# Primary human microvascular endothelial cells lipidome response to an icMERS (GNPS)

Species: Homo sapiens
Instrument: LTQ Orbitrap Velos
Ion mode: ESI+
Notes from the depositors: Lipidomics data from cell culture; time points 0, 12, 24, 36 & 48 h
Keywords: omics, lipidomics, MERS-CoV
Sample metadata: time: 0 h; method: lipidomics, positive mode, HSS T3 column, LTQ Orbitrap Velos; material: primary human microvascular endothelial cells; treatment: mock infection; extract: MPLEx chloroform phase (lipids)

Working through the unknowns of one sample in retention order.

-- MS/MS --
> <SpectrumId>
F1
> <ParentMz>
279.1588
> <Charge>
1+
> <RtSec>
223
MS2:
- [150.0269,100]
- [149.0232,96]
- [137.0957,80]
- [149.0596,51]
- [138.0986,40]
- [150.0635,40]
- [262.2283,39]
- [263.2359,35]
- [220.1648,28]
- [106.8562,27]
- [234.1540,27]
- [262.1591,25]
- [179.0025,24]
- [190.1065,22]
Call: C16H23O4+; most likely C16H22O4 as [M+H]+. No structure assigned.

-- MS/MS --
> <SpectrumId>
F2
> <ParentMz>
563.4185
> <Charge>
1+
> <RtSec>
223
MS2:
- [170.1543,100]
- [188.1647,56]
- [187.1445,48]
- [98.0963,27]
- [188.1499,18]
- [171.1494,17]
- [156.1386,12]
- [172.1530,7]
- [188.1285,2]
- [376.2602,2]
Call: Formula candidates: C29H60N2O6P+ (86% of fragment height). Small ions: 171.1494 C9H19N2O+, 170.1543 C10H20NO+, 156.1386 C9H18NO+, 98.0963 C6H12N+.

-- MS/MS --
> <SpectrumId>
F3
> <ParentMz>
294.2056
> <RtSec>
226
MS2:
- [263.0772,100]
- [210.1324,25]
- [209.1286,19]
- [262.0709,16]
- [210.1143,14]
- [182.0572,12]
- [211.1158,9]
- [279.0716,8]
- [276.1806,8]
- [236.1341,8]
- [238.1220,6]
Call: Best ion formula, uncertain: C17H28NO3+. A better scan would help confirm this.

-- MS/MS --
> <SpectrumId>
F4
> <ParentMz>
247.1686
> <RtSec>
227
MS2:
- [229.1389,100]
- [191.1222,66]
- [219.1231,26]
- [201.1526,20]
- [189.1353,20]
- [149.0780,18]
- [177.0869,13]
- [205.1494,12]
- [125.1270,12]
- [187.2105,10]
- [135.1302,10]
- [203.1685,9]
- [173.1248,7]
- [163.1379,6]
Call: Composition C16H23O2+; not identified further. A better scan would help confirm this. Much of the strong signal is not assigned to this ion.

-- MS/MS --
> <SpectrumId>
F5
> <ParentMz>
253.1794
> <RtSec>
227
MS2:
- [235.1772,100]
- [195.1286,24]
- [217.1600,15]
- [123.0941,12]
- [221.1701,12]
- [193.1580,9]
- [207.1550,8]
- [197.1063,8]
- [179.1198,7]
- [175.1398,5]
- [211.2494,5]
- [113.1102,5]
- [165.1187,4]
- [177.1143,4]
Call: Composition C15H25O3+; not identified further. A better scan would help confirm this. Much of the strong signal is not assigned to this ion.

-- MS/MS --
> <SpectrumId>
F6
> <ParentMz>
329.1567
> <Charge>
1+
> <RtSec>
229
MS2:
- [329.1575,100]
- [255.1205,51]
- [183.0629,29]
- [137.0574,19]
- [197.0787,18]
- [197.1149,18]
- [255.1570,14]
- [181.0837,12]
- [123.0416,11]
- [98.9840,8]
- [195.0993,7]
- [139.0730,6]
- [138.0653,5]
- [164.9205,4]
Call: Best ion formula, uncertain: C14H26NaO7+. This ion alone may not settle the call.
Fragment ions: 123.0416 C5H8NaO2+; 137.0574 C6H10NaO2+ (loss of C8H16O5); 139.0730 C6H12NaO2+ (loss of C8H14O5); 181.0837 C8H14NaO3+ (loss of C6H12O4); 183.0629 C7H12NaO4+ (loss of C7H14O3); 195.0993 C9H16NaO3+ (loss of C5H10O4); 197.0787 C8H14NaO4+ (loss of C6H12O3); 197.1149 C9H18NaO3+ (loss of C5H8O4); 255.1205 C11H20NaO5+ (loss of C3H6O2); 255.1570 C12H24NaO4+ (loss of C2H2O3); 329.1575 C14H26NaO7+ (precursor)

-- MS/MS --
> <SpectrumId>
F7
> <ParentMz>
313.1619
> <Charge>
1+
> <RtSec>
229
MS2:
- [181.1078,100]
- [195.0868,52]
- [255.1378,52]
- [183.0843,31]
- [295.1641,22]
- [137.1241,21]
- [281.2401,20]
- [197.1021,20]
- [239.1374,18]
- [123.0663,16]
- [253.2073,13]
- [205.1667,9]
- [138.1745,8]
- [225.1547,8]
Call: C14H26NaO6+; most likely C14H26O6 as [M+Na]+. No structure assigned. A better scan would help confirm this.
Fragment ions: 123.0663 C4H11O4+ (loss of C10H15NaO2); 181.1078 C7H17O5+ (loss of C7H9NaO); 195.0868 C7H15O6+ (loss of C7H11Na); 197.1021 C7H17O6+ (loss of C7H9Na)

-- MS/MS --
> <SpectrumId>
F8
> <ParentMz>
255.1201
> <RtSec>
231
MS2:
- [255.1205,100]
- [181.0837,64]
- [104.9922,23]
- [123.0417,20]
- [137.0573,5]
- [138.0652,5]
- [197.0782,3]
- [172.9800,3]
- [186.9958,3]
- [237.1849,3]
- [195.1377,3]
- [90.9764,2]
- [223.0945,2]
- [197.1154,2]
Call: Best ion formula, uncertain: C11H20NaO5+.
Fragment ions: 123.0417 C5H8NaO2+ (loss of C6H12O3); 137.0573 C6H10NaO2+ (loss of C5H10O3); 181.0837 C8H14NaO3+ (loss of C3H6O2); 197.0782 C8H14NaO4+ (loss of C3H6O); 255.1205 C11H20NaO5+ (precursor)

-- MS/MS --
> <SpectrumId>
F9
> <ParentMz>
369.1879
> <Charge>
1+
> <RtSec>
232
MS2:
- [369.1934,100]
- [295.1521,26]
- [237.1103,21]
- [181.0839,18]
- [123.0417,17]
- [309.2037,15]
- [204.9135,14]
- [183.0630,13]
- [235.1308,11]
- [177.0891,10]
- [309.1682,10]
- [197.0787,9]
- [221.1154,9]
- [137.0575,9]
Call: Precursor loses C2H4O2 to 309.1682.

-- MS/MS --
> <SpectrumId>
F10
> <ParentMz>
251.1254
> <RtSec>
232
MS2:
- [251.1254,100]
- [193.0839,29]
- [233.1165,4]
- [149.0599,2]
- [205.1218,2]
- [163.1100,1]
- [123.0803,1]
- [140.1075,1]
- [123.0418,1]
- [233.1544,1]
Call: C12H20NaO4+; most likely C12H20O4 as [M+Na]+. No structure assigned.
Fragment ions: 149.0599 C9H9O2+ (loss of C3H11NaO2); 163.1100 C9H16NaO+ (loss of C3H4O3); 193.0839 C9H14NaO3+ (loss of C3H6O); 251.1254 C12H20NaO4+ (precursor)

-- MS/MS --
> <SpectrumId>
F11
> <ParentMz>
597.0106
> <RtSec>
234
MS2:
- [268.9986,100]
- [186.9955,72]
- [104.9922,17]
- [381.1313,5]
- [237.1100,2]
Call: Likely salt cluster ion: C14H21O14Na8+.

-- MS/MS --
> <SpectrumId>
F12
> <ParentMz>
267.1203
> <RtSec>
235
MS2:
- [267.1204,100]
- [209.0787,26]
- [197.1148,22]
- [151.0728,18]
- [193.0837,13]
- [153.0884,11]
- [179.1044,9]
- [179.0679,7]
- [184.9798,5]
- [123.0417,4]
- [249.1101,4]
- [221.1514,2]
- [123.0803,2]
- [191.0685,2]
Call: Best ion formula, uncertain: C12H20NaO5+. The call may need more than this one scan.
Fragment ions: 123.0417 C5H8NaO2+ (loss of C7H12O3); 123.0803 C8H11O+ (loss of C4H9NaO4); 151.0728 C7H12NaO2+ (loss of C5H8O3); 153.0884 C7H14NaO2+ (loss of C5H6O3); 179.0679 C8H12NaO3+ (loss of C4H8O2); 179.1044 C9H16NaO2+ (loss of C3H4O3); 191.0685 C9H12NaO3+ (loss of C3H8O2); 193.0837 C9H14NaO3+ (loss of C3H6O2); 197.1148 C9H18NaO3+ (loss of C3H2O2); 209.0787 C9H14NaO4+ (loss of C3H6O); 249.1101 C12H18NaO4+ (loss of H2O); 267.1204 C12H20NaO5+ (precursor)

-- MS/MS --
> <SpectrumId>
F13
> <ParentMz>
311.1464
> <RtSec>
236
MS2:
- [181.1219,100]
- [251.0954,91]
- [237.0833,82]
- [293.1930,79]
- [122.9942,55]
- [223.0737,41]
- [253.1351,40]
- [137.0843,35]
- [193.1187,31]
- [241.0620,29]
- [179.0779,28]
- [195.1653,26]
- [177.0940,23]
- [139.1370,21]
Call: Best ion formula, uncertain: C14H24NaO6+. A better scan would help confirm this. Much of the strong signal is not assigned to this ion.

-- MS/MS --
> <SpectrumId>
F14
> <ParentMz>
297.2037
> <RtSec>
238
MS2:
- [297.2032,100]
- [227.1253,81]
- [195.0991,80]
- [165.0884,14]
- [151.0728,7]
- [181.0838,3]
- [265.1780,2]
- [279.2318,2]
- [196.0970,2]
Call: Formula candidates: C15H30NaO4+ (90% of fragment height).

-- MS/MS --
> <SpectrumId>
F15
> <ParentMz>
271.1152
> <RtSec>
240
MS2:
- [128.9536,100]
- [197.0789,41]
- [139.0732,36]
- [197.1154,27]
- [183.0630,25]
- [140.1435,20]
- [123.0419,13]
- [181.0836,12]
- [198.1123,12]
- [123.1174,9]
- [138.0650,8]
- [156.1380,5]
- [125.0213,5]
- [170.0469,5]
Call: Best ion formula, uncertain: C11H20NaO6+. The call may need more than this one scan.
Fragment ions: 123.0419 C5H8NaO2+ (loss of C6H12O4); 123.1174 C9H15+ (loss of C2H5NaO6); 125.0213 C4H6NaO3+ (loss of C7H14O3); 139.0732 C6H12NaO2+ (loss of C5H8O4); 181.0836 C8H14NaO3+ (loss of C3H6O3); 183.0630 C7H12NaO4+ (loss of C4H8O2); 197.0789 C8H14NaO4+ (loss of C3H6O2); 197.1154 C9H18NaO3+ (loss of C2H2O3)

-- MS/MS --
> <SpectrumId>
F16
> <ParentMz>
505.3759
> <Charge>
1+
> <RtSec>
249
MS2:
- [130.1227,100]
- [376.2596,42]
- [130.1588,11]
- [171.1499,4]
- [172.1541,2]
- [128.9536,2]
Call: Small ions: 130.1588 C8H20N+, 130.1227 C7H16NO+.

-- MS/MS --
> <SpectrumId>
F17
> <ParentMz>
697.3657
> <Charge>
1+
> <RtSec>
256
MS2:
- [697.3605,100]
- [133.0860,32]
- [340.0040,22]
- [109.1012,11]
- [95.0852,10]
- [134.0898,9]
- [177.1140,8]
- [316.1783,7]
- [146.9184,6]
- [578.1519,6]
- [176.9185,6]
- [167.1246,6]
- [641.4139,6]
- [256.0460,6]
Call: Small ions: 133.0860 C6H13O3+, 109.1012 C8H13+, 95.0852 C7H11+. Possible markers: 133.0860 (polyethylene glycol unit).

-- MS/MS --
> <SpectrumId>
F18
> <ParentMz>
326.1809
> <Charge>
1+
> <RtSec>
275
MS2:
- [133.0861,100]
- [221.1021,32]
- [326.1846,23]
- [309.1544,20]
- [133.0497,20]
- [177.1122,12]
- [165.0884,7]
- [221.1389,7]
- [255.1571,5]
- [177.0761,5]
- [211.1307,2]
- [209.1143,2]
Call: [M+NH4]+ of C13H24O8; a weak lead is 1,3,6,9,12,15,18-heptaoxacycloicosan-2-one, O=C1OCCOCCOCCOCCOCCOCCO1 or something close to it.
Fragment ions: 133.0497 C5H9O4+ (loss of C8H19NO4); 133.0861 C6H13O3+ (loss of C7H15NO5); 177.0761 C7H13O5+ (loss of C6H15NO3); 177.1122 C8H17O4+ (loss of C5H11NO4); 221.1021 C9H17O6+ (loss of C4H11NO2); 221.1389 C10H21O5+ (loss of C3H7NO3); 309.1544 C13H25O8+ (loss of NH3); 326.1846 C13H28NO8+ (precursor)
Structure candidates for C13H24O8 [M+NH4]+, most likely first: 0.41 1,3,6,9,12,15,18-heptaoxacycloicosan-2-one, O=C1OCCOCCOCCOCCOCCOCCO1; 0.05 1,4,7,10,13,16-hexaoxacyclooctadecane-2-carboxylic acid, O=C(O)C1COCCOCCOCCOCCOCCO1; 0.54 other

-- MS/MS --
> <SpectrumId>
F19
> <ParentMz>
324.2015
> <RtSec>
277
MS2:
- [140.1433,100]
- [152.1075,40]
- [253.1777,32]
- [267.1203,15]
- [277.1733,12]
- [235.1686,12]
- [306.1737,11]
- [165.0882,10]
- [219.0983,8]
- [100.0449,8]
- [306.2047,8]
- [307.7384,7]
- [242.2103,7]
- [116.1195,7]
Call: Small ions: 152.1075 C9H14NO+, 140.1433 C9H18N+.

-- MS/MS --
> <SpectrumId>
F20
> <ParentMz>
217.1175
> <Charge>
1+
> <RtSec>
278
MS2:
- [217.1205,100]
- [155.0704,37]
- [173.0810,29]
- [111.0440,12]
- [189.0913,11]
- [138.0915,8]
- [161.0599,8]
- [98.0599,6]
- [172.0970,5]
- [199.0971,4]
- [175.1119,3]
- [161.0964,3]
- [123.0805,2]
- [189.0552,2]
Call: Precursor loses CH3NO to 172.0970. Small ions: 172.0970 C8H14NO3+, 155.0704 C8H11O3+, 138.0915 C8H12NO+, 111.0440 C6H7O2+, 98.0599 C5H8NO+.

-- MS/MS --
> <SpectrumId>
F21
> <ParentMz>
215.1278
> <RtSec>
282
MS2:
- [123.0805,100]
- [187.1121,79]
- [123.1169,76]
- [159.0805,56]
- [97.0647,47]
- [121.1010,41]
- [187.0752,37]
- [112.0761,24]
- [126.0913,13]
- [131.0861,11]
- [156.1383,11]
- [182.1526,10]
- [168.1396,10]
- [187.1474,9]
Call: Best ion formula, uncertain: C11H19O4+. The call may need more than this one scan.
Fragment ions: 97.0647 C6H9O+ (loss of C5H10O3); 121.1010 C9H13+ (loss of C2H6O4); 123.0805 C8H11O+ (loss of C3H8O3); 123.1169 C9H15+ (loss of C2H4O4); 131.0861 C10H11+ (loss of CH8O4)
Structure candidates for C11H18O4 [M+H]+, most likely first: 0.17 COC1OC2(C)CC3CCCCC31OO2; 0.83 other

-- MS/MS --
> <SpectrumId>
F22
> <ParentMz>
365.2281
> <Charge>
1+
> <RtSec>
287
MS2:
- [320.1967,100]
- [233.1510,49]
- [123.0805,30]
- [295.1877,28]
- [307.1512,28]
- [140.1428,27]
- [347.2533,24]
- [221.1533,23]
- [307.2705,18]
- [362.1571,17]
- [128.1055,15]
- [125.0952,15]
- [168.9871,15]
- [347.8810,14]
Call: Small ions: 140.1428 C9H18N+, 123.0805 C8H11O+.

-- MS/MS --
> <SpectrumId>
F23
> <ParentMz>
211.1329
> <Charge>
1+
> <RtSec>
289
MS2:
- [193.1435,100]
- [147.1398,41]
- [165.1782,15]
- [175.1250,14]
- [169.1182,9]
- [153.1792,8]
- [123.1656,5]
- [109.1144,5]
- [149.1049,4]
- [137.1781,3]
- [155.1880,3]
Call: Composition C12H19O3+; not identified further. A better scan would help confirm this. Much of the strong signal is not assigned to this ion.

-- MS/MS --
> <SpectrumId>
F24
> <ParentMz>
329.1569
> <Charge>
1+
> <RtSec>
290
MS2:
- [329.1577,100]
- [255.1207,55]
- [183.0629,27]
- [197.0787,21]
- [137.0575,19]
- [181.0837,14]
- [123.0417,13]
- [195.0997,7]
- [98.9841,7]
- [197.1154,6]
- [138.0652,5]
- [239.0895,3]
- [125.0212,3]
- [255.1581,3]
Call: Formula candidates: C14H26NaO7+ (93% of fragment height). Precursor loses C5H8O4 to 197.1154.

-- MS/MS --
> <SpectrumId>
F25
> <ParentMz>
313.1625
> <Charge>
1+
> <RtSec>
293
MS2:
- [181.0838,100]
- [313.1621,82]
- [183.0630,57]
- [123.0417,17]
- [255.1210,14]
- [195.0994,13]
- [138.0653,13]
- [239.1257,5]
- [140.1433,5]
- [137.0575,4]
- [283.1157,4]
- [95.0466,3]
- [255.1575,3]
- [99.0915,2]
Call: C14H26NaO6+; most likely C14H26O6 as [M+Na]+. No structure assigned.
Fragment ions: 123.0417 C5H8NaO2+ (loss of C9H18O4); 181.0838 C8H14NaO3+ (loss of C6H12O3); 183.0630 C7H12NaO4+ (loss of C7H14O2); 195.0994 C9H16NaO3+ (loss of C5H10O3); 239.1257 C11H20NaO4+ (loss of C3H6O2); 255.1210 C11H20NaO5+ (loss of C3H6O); 313.1621 C14H26NaO6+ (precursor)

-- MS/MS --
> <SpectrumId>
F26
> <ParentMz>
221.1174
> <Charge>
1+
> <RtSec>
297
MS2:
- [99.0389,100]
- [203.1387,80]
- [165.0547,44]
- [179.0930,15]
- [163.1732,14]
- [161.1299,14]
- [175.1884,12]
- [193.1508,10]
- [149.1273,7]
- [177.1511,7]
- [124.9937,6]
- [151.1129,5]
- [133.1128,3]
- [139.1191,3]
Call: Composition C13H17O3+; not identified further. A better scan would help confirm this. Much of the strong signal is not assigned to this ion.

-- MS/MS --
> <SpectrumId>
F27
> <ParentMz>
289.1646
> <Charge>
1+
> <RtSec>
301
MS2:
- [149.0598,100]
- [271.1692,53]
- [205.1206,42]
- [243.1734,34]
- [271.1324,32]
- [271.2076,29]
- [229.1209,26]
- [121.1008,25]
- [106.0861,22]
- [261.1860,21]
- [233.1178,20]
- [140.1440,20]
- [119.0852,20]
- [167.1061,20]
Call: Best ion formula, uncertain: C14H25O6+. This ion alone may not settle the call.

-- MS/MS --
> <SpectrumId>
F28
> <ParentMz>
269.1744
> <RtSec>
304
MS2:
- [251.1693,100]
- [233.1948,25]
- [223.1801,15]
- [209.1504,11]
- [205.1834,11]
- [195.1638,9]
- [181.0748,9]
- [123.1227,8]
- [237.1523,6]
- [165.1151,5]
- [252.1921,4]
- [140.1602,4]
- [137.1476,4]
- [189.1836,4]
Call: Best ion formula, uncertain: C15H25O4+. Much of the strong signal is not assigned to this ion.

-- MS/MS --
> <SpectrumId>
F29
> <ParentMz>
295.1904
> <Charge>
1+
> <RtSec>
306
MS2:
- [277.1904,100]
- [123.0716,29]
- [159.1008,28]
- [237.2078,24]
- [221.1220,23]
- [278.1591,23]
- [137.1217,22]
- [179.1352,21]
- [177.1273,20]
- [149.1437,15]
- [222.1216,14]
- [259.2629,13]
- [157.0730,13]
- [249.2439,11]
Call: Composition C17H27O4+; not identified further. A better scan would help confirm this. Much of the strong signal is not assigned to this ion.
